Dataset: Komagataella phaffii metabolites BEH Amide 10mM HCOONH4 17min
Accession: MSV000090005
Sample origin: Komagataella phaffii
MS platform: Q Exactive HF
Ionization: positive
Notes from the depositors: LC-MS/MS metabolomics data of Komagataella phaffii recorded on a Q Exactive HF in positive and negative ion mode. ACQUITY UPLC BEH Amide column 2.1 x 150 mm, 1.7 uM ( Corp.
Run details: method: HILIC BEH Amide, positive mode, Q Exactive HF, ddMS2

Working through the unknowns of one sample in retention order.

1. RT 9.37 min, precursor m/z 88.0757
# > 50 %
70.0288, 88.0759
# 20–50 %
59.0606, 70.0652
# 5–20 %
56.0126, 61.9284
C4H10NO+; most likely C4H9NO as [M+H]+. No structure assigned.

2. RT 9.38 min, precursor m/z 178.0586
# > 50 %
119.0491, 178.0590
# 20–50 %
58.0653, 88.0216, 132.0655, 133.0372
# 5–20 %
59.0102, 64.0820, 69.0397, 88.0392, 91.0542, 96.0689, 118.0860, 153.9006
The ion is C6H9N3NaO2+.

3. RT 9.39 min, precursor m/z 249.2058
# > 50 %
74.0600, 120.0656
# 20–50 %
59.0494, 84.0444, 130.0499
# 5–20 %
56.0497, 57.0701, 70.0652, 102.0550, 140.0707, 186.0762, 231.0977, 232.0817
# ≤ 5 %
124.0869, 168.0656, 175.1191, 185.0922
Low-mass fragments fit 70.0652 C4H8N+, 59.0494 C3H7O+, 57.0701 C4H9+, 56.0497 C3H6N+.

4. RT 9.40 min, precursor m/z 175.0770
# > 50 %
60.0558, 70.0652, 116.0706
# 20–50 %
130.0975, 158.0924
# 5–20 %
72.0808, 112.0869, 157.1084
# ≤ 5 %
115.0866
Low-mass fragments fit 130.0975 C5H12N3O+, 112.0869 C5H10N3+.

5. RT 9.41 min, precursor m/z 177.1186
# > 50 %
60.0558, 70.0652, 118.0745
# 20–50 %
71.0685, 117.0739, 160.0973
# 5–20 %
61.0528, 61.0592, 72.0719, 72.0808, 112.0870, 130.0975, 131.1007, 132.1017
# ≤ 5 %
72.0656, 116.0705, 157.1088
Low-mass fragments fit 72.0808 C4H10N+, 70.0652 C4H8N+. Commonly read as 70.0652 (proline immonium), though other structures fit.

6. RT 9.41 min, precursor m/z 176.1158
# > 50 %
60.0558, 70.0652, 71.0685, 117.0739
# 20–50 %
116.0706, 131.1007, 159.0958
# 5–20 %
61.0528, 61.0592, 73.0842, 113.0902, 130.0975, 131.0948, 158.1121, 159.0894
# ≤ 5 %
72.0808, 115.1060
Low-mass fragments fit 130.0975 C5H12N3O+, 116.0706 C5H10NO2+, 70.0652 C4H8N+. Commonly read as 70.0652 (proline immonium), though other structures fit.

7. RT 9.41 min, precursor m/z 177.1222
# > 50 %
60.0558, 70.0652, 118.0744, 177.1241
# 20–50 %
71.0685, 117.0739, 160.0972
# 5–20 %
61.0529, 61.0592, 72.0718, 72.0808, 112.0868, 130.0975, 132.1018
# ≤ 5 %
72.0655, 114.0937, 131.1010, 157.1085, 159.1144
Mass differences fit CH3NO to 132.1018. Low-mass fragments fit 160.0972 C7H14NO3+, 132.1018 C6H14NO2+, 130.0975 C5H12N3O+, 112.0868 C5H10N3+, 72.0808 C4H10N+, 70.0652 C4H8N+. Commonly read as 70.0652 (proline immonium), though other structures fit.

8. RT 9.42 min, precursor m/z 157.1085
# > 50 %
70.0652 [C4H8N+ (loss of C2H5N3O)], 111.0746
# 20–50 %
110.0713 [C5H8N3+ (loss of CH5NO)], 112.0869 [C5H10N3+ (loss of CH3NO)]
# 5–20 %
96.0637, 98.0600 [C5H8NO+ (loss of CH5N3)], 111.0684, 115.0866 [C5H11N2O+ (loss of CH2N2)], 157.1085 [C6H13N4O+ (precursor)]
# ≤ 5 %
140.0818
The ion is C6H13N4O+.
Possible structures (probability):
- Arginine, NC(N)=NCCCC(N)C(=O)O as [M+H-H2O]+ (30%)
- 1-carbamimidoylpyrrolidine-2-carboxamide, N=C(N)N1CCCC1C(N)=O as [M+H]+ (8%)
- 2-(2-oxopiperidin-3-yl)guanidine, NC(N)=NC1CCCNC1=O as [M+H]+ (6%)
- 3-amino-2-oxopiperidine-1-carboximidamide, N=C(N)N1CCCC(N)C1=O as [M+H]+ (5%)
- other (51%)

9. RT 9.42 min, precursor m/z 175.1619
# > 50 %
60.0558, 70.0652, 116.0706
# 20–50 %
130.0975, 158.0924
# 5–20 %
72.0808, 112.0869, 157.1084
No annotation.

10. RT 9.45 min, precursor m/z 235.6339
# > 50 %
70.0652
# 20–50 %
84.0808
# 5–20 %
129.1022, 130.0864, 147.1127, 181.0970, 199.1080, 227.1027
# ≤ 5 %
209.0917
Unknown.

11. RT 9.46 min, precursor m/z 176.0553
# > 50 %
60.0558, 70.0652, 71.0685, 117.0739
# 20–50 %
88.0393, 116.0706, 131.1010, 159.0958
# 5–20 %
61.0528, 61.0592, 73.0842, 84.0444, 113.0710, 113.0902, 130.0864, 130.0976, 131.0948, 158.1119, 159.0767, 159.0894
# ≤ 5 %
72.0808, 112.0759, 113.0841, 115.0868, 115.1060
Best ion formula, uncertain: C6H10NO5+.

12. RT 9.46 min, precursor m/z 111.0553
# > 50 %
83.0604 [C4H7N2+ (loss of CO)], 111.0553 [C5H7N2O+ (precursor)]
# 20–50 %
82.0525, 84.0638, 94.0481
# 5–20 %
56.0496 [C3H6N+ (loss of C2HNO)], 70.0652, 97.1240
Best ion formula, uncertain: C5H7N2O+. The call may need more than this one scan.
Possible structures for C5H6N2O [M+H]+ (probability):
- Imidazole-4-acetaldehyde, O=CCc1c[nH]cn1 (48%)
- other (52%)

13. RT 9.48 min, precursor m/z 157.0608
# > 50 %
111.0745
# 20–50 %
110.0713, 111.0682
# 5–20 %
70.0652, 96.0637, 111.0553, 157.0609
The ion is C6H9N2O3+. A better scan would help confirm this. Some main peaks are unassigned, so the spectrum may be mixed.

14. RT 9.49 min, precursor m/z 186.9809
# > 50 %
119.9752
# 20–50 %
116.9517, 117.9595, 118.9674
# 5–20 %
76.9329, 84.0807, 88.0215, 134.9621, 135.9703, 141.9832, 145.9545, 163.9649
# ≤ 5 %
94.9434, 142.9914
Reads as inorganic or metal-containing ion.

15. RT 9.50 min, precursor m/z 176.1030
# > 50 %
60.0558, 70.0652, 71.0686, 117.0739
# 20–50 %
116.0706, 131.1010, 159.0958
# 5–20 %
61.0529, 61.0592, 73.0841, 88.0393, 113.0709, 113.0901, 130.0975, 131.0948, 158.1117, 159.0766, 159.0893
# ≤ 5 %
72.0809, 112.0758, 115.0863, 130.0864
C6H14N3O3+; most likely C6H13N3O3 as [M+H]+. No structure assigned.

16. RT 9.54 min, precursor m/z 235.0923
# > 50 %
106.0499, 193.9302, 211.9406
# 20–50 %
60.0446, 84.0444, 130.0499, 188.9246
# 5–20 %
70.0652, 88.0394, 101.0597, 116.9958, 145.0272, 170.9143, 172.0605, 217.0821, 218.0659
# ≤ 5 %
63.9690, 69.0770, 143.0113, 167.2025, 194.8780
Best ion formula, uncertain: C8H15N2O6+. The call may need more than this one scan. Some main peaks are unassigned, so the spectrum may be mixed.

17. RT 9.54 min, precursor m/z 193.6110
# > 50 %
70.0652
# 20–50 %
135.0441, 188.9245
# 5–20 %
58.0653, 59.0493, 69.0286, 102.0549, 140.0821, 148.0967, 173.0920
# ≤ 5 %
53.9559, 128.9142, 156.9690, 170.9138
Unassigned.

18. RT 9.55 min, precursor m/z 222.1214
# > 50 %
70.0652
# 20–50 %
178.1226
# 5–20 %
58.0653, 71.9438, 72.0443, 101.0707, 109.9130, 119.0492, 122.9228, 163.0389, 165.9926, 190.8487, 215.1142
Low-mass fragments fit 101.0707 C4H9N2O+, 72.0443 C3H6NO+, 70.0652 C4H8N+, 58.0653 C3H8N+. Commonly read as 70.0652 (proline immonium), though other structures fit.

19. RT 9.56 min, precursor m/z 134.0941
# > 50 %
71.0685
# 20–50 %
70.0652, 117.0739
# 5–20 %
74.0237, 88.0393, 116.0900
Low-mass fragments fit 88.0393 C3H6NO2+, 74.0237 C2H4NO2+, 70.0652 C4H8N+. Commonly read as 70.0652 (proline immonium), though other structures fit.
